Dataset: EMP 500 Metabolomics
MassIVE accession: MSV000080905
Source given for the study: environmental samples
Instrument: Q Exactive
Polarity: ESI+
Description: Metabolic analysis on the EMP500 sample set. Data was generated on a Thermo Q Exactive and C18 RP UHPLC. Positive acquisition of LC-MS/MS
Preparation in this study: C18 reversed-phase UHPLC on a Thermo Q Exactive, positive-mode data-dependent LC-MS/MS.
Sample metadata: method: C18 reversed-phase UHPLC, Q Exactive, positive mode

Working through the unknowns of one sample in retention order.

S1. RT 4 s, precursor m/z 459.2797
73.029 4 C3H5O2+
87.044 9 C4H7O2+
89.060 100 C4H9O2+
107.070 2
131.070 2
133.086 57
177.112 13 C8H17O4+
221.138 2
415.254 2
447.345 3
Interpretation: [M+H]+ of C20H42O11; best candidate, uncertain: decaethylene glycol, OCCOCCOCCOCCOCCOCCOCCOCCOCCOCCO.
Chance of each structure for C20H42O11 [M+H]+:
decaethylene glycol, OCCOCCOCCOCCOCCOCCOCCOCCOCCOCCO: 67%
something else: 33%

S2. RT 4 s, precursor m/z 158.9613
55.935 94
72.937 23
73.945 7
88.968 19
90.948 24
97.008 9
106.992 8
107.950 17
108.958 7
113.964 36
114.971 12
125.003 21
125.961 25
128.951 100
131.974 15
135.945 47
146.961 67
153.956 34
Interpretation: Likely inorganic or metal-containing ion.

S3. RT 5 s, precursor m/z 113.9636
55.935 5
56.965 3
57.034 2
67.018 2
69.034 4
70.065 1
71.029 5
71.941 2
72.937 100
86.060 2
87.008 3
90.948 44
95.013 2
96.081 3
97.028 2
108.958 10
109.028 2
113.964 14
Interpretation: Probably not a sample metabolite as such: iron adduct ion, FeC2H4NO+.

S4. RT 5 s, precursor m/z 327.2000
73.029 8 C3H5O2+
73.065 1
84.960 1
87.044 5 C4H7O2+
89.060 100 C4H9O2+ (*CCOCCO)
90.063 2
107.070 2
133.086 49
134.089 1
177.112 10 C8H17O4+ (*CCOCCOCCOCCO)
195.123 1
239.149 2
283.175 10 C12H27O7+
327.201 4 C14H31O8+ (precursor)
Interpretation: [M+H]+ of C14H30O8, probably heptaethylene glycol, OCCOCCOCCOCCOCCOCCOCCO.
Chance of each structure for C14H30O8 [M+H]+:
heptaethylene glycol, OCCOCCOCCOCCOCCOCCOCCO: 74%
something else: 26%

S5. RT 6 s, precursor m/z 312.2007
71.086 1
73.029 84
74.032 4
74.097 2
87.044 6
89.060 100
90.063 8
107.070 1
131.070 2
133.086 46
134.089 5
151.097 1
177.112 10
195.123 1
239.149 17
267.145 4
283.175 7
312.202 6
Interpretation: Low-mass fragments fit 89.060 C4H9O2+, 87.044 C4H7O2+, 73.029 C3H5O2+. Possible markers: 89.060 (polyethylene glycol unit). Formula candidates: C13H30NO7+, score 0.33. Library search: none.

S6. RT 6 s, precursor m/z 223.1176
73.029 100 C3H5O2+
73.065 3
84.960 2
89.060 53 C4H9O2+
107.070 4
117.091 3
132.959 2
133.086 18
137.964 3
149.023 2
151.096 2
155.975 12
156.983 4
174.993 2
177.111 2
177.957 7
195.123 10 C8H19O5+
200.973 9
Interpretation: [M+H]+ of C9H18O6; a weak lead is 2-[2-[2-(2-hydroxyethoxy)ethoxy]ethoxy]ethyl formate, O=COCCOCCOCCOCCO or something close to it.
Chance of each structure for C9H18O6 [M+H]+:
2-[2-[2-(2-hydroxyethoxy)ethoxy]ethoxy]ethyl formate, O=COCCOCCOCCOCCO: 44%
something else: 56%

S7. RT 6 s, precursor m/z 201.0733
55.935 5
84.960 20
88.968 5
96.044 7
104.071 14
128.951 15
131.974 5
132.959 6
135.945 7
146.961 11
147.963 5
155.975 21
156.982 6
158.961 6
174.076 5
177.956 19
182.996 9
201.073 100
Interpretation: Likely inorganic or metal-containing ion. This scan alone may not settle the call.

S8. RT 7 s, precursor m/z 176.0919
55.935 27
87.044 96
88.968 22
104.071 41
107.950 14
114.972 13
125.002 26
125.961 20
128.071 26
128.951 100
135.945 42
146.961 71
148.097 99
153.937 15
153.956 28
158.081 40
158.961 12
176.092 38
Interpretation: Best ion formula, uncertain: C7H14NO4+. Much of the strong signal is not assigned to this ion.

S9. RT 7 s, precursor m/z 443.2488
73.029 100 C3H5O2+
73.065 2
87.044 8 C4H7O2+
89.060 80 C4H9O2+
90.952 2
91.018 1
107.070 2
133.086 40
177.112 10 C8H17O4+
200.184 2
440.479 2
Interpretation: Ion C19H39O11+, likely [M+H]+ of C19H38O11; structure open.
Chance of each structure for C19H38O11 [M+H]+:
O=COCCOCCOCCOCCOCCOCCOCCOCCOCCO (in silico): 17%
O=C(O)CCOCCOCCOCCOCCOCCOCCOCCOCCO: 5%
something else: 78%

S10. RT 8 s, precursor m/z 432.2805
87.044 5 C4H7O2+
89.060 100 C4H9O2+ (*CCOCCO)
90.063 2
107.070 1
131.070 1
133.086 62
177.112 15 C8H17O4+ (*CCOCCOCCOCCO)
221.138 3
327.200 1
371.227 2
415.253 13 C18H39O10+
Interpretation: [M+NH4]+ of C18H38O10, probably Nonaethylene glycol, OCCOCCOCCOCCOCCOCCOCCOCCOCCO.
Chance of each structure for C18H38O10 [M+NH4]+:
Nonaethylene glycol, OCCOCCOCCOCCOCCOCCOCCOCCOCCO: 88%
something else: 12%

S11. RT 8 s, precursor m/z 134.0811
56.050 13 C3H6N+
56.965 10
57.034 20 C3H5O+
69.034 6 C4H5O+
73.029 31 C3H5O2+
74.931 53
76.928 12
86.060 18 C4H8NO+
87.044 5 C4H7O2+
89.060 6 C4H9O2+
92.900 21
92.949 4
104.071 14 C4H10NO2+
107.086 7
110.013 4
115.964 5
116.071 32 C5H10NO2+
134.081 100 C5H12NO3+ (precursor)
Interpretation: Composition C5H12NO3+; not identified further.

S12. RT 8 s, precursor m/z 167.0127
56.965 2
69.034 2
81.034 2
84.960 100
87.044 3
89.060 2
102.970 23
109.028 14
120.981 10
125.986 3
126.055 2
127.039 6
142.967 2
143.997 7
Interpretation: Probably not a sample metabolite as such: calcium adduct ion, CaC5H7N2O2+.

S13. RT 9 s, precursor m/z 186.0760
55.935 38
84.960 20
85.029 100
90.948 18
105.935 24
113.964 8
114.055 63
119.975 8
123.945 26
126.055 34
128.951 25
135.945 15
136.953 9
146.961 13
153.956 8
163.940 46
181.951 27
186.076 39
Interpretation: Composition C8H12NO4+; not identified further. This scan alone may not settle the call. Much of the strong signal is not assigned to this ion.

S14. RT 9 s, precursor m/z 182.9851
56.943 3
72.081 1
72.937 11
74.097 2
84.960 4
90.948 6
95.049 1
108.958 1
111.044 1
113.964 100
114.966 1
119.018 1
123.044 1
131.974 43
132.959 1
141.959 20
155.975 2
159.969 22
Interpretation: Likely inorganic or metal-containing ion.

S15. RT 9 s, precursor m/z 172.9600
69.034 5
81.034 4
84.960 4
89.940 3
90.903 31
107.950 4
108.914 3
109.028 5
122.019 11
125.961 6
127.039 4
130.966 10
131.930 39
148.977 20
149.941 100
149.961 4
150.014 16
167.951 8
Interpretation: Likely inorganic or metal-containing ion.

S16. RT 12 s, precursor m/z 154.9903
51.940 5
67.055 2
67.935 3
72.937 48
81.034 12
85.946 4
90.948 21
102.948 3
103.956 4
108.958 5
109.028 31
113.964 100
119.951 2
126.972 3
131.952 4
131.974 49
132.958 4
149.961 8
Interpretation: Likely inorganic or metal-containing ion.

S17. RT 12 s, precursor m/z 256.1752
84.960 10
87.044 8 C4H7O2+
88.047 3
89.060 100 C4H9O2+ (*CCOCCO)
107.070 5 C4H11O3+ (*OCCOCCO)
133.086 68
151.097 7 C6H15O4+ (*OCCOCCOCCO)
176.935 2
177.112 9 C8H17O4+ (*CCOCCOCCOCCO)
195.122 4 C8H19O5+ (*OCCOCCOCCOCCO)
204.934 8
210.952 5
214.903 2
232.878 5
232.928 10
239.149 61 C10H23O6+
240.153 5
250.937 3
Interpretation: [M+NH4]+ of C10H22O6, probably pentaethylene glycol, OCCOCCOCCOCCOCCO.
Chance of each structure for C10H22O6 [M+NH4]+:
pentaethylene glycol, OCCOCCOCCOCCOCCO: 89%
something else: 11%

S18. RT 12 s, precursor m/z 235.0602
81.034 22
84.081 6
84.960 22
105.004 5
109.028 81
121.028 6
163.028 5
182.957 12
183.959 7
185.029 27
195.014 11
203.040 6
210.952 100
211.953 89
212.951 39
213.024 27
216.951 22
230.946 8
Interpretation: Composition C12H11O5+; not identified further. Much of the strong signal is not assigned to this ion.

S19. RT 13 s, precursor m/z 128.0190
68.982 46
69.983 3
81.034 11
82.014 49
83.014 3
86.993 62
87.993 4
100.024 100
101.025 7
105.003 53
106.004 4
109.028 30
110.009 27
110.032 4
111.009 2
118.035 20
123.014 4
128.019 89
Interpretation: Probably not a sample metabolite as such: magnesium adduct ion, MgC3H6NO3+.

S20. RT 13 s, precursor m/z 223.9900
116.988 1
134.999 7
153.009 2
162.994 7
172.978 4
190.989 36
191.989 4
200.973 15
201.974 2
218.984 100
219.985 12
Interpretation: Likely metal adduct ion.

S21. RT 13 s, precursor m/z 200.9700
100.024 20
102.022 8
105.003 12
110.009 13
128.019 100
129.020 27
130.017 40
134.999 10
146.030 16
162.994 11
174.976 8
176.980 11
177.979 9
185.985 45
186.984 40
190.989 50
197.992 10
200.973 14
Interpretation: Likely inorganic or metal-containing ion. This scan alone may not settle the call.

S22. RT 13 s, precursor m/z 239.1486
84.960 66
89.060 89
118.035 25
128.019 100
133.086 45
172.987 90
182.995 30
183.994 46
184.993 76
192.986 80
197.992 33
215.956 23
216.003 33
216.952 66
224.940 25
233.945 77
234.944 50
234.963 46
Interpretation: Composition C10H23O6+; not identified further. Much of the strong signal is not assigned to this ion.

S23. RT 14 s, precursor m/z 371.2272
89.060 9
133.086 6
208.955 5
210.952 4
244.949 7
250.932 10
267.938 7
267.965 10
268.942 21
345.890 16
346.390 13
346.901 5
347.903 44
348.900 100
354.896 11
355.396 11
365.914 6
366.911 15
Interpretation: Best ion formula, uncertain: C16H35O9+. Much of the strong signal is not assigned to this ion.

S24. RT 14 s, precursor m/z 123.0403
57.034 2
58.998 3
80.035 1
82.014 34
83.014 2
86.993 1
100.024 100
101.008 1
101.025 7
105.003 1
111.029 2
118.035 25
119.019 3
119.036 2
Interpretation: Probably not a sample metabolite as such: magnesium adduct ion, MgC4H7N2O+.

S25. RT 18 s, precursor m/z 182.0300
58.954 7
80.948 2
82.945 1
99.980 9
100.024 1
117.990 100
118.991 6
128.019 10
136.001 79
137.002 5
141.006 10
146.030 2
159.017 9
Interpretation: Formula candidates: C5H12NO2S2+, score 0.12. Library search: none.
